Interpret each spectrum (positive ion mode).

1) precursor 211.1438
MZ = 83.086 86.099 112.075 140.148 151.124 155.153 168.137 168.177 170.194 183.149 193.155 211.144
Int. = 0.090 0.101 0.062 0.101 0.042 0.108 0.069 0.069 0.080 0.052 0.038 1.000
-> Ion C11H19N2O2+, likely [M+H]+ of C11H18N2O2; structure open. RT 8.6 min.

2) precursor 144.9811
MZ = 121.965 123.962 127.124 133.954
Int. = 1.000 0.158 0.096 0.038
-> Best ion formula, uncertain: C2H7ClO3P+. This scan alone may not settle the call. Much of the strong signal is not assigned to this ion. RT 8.7 min.

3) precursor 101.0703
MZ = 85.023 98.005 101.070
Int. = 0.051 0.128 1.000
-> Best ion formula, uncertain: C4H9N2O+. This scan alone may not settle the call. RT 8.8 min.

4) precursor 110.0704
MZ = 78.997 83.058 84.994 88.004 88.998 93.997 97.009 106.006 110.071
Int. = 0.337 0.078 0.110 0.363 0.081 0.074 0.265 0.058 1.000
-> Ion C5H8N3+, likely [M+H]+ of C5H7N3; structure open. RT 9.1 min.

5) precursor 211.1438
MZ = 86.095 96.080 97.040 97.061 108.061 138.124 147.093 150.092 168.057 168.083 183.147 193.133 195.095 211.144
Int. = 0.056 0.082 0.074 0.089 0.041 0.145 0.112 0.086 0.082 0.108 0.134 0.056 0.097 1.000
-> Ion C11H19N2O2+, likely [M+H]+ of C11H18N2O2; structure open. RT 9.2 min.

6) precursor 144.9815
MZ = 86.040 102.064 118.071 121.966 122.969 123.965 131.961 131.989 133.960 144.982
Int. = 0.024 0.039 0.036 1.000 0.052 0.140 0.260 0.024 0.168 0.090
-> Likely inorganic or metal-containing ion. Estimated probability 0.80. RT 9.2 min.

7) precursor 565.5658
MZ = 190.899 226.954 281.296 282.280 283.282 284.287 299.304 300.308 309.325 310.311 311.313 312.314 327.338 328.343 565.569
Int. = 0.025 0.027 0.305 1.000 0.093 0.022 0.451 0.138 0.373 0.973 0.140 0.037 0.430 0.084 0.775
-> Likely N-[2-(hexadecanoylamino)ethyl]octadecanamide, CCCCCCCCCCCCCCCCCC(=O)NCCNC(=O)CCCCCCCCCCCCCCC or a close isomer (C36H72N2O2, [M+H]+). Likely class: Fatty Acyls. Estimated probability 0.73. RT 9.5 min.
Candidates for C36H72N2O2 [M+H]+, with the chance of each: N-[2-(hexadecanoylamino)ethyl]octadecanamide, CCCCCCCCCCCCCCCCCC(=O)NCCNC(=O)CCCCCCCCCCCCCCC (0.73); not listed (0.27)
Annotated peaks: 565.569: C36H73N2O2+ (precursor); 327.338: C20H43N2O+; 310.311: C20H40NO+; 309.325: C20H41N2+; 299.304: C18H39N2O+; 282.280: C18H36NO+; 281.296: C18H37N2+

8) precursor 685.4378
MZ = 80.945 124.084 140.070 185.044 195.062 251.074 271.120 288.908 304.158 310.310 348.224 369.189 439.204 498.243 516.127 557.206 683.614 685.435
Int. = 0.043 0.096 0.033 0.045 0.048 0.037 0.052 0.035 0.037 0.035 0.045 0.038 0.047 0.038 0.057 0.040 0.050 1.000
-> Best ion formula, uncertain: C42H63NaO4P+. This scan alone may not settle the call. RT 9.6 min.

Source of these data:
Organism listed for the study: Homo sapiens
Acquired on: maXis
Method: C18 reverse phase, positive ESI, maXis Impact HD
Setting: aerobic
Strain: Klebsiella oxytoca MIT 10-5250
Extract: SPE, 100% methanol elution
Material: culture supernatant
Medium: reinforced clostridial medium
Data set: HMP cultures full set
Accession: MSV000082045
